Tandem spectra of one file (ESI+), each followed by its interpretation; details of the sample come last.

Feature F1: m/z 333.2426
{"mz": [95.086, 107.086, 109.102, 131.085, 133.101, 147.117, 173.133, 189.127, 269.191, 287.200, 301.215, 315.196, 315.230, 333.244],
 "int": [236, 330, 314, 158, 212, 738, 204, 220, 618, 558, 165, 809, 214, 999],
 "ann": ["C7H11+", "C8H11+", "C8H13+", "C10H11+", "C10H13+", "C11H15+ (loss of C10H18O3)", "C13H17+ (loss of C8H16O3)", "C13H17O+ (loss of C8H16O2)", "C19H25O+ (loss of C2H8O2)", "C19H27O2+ (loss of C2H6O)", "", "", "", "C21H33O3+ (precursor)"]}
Result: The ion is C21H33O3+. Likely class: Steroids and steroid derivatives. Retention time: 316 s.
Structure candidates for C21H32O3 [M+H]+, most likely first: Alfaxalone, CC(=O)C1CCC2C3CCC4CC(O)CCC4(C)C3C(=O)CC12C: 30%; 5beta-dihydrodeoxycorticosterone, CC12CCC(=O)CC1CCC1C2CCC2(C)C(C(=O)CO)CCC12: 8%; CCOC1C(=O)CC2C3CCC4CC(=O)CCC4(C)C3CCC12C: 4%; something else: 58%

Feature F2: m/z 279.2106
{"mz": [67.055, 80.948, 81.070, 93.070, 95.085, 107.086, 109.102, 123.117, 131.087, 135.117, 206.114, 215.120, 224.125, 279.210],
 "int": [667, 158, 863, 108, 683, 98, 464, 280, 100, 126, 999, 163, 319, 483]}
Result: By mass alone: 135.117 C10H15+, 123.117 C9H15+, 109.102 C8H13+, 107.086 C8H11+, 95.085 C7H11+, 93.070 C7H9+, 81.070 C6H9+, 67.055 C5H7+. No formula scored well. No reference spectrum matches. Retention time: 319 s.

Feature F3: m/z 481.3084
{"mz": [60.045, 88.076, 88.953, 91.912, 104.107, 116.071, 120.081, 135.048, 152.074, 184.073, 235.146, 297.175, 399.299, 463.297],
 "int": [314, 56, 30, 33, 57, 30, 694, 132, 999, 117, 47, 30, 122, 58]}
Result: By mass alone: 120.081 C8H10N+, 104.107 C5H14NO+, 88.076 C4H10NO+, 60.045 C2H6NO+. Possible markers: 120.081 (phenylalanine immonium). No formula scored well. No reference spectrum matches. Retention time: 354 s.

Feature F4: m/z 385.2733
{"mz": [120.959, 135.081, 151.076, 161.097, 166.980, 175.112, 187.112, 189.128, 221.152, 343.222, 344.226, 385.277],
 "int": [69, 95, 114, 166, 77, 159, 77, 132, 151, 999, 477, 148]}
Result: The ion is C25H37O3+. Another ion of the same compound would help confirm this. Some main peaks are unassigned, so the spectrum may be mixed. Retention time: 430 s.

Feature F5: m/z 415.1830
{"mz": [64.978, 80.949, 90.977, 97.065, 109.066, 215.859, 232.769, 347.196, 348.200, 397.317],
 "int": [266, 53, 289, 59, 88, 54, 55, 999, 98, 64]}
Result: By mass alone: 109.066 C7H9O+, 97.065 C6H9O+. No formula scored well. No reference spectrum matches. Retention time: 452 s.

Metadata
Organism: Rattus norvegicus
Acquired on: Q Exactive
Preparation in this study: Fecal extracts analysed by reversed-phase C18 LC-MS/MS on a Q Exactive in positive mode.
Material: feces
Setting: chronic disruption of rhythms
Treatment: prebiotic diet
Study: ONR Primary - Rat - fecal
